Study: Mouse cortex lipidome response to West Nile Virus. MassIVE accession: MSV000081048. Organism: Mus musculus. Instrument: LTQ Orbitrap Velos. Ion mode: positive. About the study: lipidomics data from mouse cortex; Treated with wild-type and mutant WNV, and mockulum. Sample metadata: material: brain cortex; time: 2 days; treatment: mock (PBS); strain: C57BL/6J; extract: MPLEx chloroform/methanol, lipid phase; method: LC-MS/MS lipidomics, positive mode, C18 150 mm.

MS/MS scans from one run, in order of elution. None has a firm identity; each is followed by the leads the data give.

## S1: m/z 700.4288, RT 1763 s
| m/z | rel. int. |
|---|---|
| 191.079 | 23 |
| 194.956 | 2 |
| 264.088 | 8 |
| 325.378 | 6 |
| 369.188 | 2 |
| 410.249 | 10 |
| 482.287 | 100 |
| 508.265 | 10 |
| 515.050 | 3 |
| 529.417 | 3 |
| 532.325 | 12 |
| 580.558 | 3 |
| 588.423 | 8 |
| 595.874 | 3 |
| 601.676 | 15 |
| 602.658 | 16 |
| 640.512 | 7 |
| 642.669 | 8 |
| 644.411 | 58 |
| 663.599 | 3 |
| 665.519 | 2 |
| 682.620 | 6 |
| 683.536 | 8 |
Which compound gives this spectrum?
Ion formula probably C42H58N3O6+. Another ion of the same compound would help confirm this.

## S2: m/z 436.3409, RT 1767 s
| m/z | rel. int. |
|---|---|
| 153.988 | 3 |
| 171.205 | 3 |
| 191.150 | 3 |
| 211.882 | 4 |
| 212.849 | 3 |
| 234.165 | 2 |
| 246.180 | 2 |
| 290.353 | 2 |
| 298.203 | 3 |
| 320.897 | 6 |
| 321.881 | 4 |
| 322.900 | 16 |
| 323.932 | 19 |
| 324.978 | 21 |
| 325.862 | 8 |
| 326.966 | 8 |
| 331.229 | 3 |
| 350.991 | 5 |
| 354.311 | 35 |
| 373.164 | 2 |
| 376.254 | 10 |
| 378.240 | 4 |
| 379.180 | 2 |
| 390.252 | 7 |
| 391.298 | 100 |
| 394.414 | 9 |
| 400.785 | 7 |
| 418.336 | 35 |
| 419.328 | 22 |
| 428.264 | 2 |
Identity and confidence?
Ion formula probably C26H46NO4+. Some main peaks are unassigned, so the spectrum may be mixed.

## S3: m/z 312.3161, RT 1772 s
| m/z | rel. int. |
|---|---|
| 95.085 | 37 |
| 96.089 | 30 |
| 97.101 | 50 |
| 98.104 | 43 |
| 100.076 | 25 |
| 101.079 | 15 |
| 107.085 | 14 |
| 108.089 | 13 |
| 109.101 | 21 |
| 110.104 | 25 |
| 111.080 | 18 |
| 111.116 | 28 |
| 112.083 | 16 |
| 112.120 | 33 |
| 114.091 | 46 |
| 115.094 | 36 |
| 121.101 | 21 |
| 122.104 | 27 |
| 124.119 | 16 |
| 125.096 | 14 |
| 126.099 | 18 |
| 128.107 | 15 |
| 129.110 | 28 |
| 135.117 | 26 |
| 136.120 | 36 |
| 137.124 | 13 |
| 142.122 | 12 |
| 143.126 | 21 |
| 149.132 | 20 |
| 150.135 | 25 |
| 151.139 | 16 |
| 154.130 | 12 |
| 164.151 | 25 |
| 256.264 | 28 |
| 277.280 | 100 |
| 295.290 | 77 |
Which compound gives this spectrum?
Neutral losses: NH3 to 295.290, H2O + NH3 to 277.280. Low-mass fragments fit 111.116 C8H15+, 111.080 C7H11O+, 109.101 C8H13+, 107.085 C8H11+, 100.076 C5H10NO+, 97.101 C7H13+, 95.085 C7H11+.

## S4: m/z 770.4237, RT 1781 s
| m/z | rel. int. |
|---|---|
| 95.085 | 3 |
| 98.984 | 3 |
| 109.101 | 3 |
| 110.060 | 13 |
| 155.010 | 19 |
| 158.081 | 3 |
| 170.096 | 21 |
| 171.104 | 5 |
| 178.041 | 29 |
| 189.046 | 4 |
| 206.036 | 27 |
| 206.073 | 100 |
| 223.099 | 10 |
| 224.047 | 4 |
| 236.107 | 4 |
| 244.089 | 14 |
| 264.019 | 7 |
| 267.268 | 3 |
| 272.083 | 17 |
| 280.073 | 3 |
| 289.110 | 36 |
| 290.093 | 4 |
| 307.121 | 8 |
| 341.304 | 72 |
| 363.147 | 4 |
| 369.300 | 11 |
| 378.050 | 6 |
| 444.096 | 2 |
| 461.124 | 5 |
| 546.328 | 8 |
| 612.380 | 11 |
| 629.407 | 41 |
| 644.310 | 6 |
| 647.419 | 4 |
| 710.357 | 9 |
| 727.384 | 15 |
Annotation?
Neutral losses: C2H8NO4P to 629.407. Low-mass fragments fit 170.096 C12H12N+, 110.060 C6H8NO+.

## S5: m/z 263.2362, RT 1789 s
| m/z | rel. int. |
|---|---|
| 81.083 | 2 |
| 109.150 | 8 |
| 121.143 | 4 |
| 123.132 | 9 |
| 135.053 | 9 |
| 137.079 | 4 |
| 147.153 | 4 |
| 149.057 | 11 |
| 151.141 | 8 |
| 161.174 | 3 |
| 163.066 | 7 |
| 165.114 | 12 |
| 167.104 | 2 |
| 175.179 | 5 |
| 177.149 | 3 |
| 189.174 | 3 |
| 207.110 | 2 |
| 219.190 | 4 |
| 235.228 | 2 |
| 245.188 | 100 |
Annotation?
Ion formula C18H31O+; adduct and structure open. A better scan would help confirm this. Some main peaks are unassigned, so the spectrum may be mixed.

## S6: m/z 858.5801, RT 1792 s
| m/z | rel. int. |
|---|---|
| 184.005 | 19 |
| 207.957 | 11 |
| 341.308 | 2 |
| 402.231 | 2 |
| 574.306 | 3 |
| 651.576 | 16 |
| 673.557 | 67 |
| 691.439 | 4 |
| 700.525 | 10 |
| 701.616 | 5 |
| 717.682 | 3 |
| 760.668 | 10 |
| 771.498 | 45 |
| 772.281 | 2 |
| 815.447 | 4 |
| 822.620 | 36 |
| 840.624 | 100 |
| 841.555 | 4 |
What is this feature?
Ion formula probably C46H85NO11P+. A better scan would help confirm this.

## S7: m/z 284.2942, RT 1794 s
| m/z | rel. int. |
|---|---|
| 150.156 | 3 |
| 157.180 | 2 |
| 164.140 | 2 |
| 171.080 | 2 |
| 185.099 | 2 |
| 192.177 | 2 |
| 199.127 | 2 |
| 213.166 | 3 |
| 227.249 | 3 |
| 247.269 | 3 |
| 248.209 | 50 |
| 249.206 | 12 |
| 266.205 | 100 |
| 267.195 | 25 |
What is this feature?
Ion formula probably C18H38NO+. Some main peaks are unassigned, so the spectrum may be mixed.

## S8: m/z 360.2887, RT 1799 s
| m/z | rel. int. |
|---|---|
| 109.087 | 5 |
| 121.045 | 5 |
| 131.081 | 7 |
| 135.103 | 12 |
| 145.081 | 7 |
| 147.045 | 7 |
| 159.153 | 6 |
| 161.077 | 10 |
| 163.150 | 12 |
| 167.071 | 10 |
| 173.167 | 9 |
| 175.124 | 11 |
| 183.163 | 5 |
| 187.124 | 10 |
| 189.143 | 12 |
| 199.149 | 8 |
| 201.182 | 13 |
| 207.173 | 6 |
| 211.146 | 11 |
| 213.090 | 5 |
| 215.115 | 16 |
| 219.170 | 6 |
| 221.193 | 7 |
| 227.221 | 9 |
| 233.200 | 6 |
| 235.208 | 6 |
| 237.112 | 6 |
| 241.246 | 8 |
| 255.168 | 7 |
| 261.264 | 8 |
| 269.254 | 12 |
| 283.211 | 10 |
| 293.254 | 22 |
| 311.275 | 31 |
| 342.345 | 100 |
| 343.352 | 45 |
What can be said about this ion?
Ion formula C23H38NO2+; adduct and structure open. A better scan would help confirm this. Some main peaks are unassigned, so the spectrum may be mixed.

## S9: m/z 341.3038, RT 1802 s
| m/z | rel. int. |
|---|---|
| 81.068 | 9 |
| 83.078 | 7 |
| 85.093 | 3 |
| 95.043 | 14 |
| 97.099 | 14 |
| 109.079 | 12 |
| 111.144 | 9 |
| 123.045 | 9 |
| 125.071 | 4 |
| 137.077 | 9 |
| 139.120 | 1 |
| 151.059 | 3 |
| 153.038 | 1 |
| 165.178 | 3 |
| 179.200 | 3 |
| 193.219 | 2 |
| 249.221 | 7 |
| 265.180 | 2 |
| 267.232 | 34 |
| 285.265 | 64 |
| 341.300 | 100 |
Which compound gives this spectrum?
Low-mass fragments fit 125.071 C6H9N2O+, 123.045 C7H7O2+.

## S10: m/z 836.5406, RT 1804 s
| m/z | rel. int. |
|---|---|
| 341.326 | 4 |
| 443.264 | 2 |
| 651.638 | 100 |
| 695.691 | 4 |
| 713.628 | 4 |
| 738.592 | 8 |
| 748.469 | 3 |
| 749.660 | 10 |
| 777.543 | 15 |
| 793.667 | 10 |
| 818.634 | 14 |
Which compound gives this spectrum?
Ion formula C46H79NO10P+; adduct and structure open. A better scan would help confirm this. Some main peaks are unassigned, so the spectrum may be mixed.

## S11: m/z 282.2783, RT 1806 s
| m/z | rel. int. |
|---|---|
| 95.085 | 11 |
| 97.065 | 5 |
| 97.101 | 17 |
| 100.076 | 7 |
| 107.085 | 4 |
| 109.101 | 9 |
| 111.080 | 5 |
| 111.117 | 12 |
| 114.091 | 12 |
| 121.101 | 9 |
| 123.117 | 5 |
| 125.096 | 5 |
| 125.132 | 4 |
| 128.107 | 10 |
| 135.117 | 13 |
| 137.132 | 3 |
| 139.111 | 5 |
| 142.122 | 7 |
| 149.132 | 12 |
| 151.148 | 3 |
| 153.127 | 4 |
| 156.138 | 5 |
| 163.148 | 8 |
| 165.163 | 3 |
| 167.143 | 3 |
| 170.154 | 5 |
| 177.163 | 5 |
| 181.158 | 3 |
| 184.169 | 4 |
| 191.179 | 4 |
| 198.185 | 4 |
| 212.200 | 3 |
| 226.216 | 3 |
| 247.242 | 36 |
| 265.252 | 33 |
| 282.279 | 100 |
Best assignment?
Neutral losses: NH3 to 265.252, H2O + NH3 to 247.242. A weak lead: FA 18:1 amide, C18H35NO, [M+H]+. (p = 0.53)

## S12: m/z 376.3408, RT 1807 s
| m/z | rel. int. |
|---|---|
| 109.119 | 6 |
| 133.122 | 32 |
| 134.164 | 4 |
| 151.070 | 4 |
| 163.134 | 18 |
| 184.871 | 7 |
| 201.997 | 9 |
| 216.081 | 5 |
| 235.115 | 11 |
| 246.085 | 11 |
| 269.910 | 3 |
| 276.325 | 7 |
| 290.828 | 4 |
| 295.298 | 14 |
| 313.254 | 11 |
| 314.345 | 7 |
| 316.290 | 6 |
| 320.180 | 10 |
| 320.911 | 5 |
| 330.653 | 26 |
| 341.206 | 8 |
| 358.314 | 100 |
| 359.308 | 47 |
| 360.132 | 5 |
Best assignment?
Ion formula probably C21H46NO4+.

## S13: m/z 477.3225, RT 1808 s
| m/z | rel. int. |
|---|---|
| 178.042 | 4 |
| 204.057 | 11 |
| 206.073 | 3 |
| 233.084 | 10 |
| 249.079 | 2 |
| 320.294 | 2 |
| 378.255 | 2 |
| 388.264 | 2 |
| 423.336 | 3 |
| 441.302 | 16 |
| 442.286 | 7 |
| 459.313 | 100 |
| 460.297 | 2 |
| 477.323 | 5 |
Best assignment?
Neutral losses: H2O to 459.313, 2 H2O to 441.302. Formula candidates: C28H46ClN2O2+, score 0.63. Top candidate: [M+H]+ of C28H45ClN2O2. Assuming C28H46ClN2O2+: fragments: 459.313 C28H44ClN2O+, 441.302 C28H42ClN2+, 204.057 C12H11ClN+.

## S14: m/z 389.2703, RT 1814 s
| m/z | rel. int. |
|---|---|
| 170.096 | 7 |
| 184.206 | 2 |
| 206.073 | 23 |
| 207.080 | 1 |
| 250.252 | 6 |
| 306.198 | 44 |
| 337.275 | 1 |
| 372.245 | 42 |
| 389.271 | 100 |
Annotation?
Neutral losses: NH3 to 372.245. Low-mass fragments fit 170.096 C12H12N+. Formula candidates: C24H38ClN2+, score 0.47.

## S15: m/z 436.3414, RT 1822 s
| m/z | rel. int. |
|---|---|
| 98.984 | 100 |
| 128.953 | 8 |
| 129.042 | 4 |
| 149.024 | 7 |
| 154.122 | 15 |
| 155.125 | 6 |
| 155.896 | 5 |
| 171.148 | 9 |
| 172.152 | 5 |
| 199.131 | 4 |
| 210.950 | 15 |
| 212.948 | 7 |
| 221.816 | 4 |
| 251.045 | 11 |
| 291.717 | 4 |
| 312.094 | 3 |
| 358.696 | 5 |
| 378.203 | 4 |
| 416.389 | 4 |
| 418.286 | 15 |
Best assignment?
Ion formula probably C26H46NO4+. A better scan would help confirm this. Some main peaks are unassigned, so the spectrum may be mixed.

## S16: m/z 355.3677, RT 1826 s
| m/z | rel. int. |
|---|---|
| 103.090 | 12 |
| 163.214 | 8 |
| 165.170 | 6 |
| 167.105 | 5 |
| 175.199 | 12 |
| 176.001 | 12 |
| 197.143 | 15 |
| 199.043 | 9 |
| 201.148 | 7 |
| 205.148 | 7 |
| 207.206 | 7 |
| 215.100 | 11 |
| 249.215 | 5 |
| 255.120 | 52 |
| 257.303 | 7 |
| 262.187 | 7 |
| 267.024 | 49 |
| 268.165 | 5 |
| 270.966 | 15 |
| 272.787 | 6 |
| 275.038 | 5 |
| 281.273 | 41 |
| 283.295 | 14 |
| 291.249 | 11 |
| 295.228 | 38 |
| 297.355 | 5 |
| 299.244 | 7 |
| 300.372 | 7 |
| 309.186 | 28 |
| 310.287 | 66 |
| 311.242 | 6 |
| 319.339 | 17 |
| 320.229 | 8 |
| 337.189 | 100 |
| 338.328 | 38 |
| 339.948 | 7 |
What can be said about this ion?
Reads as siloxane background ion. A better scan would help confirm this. (p = 0.93)
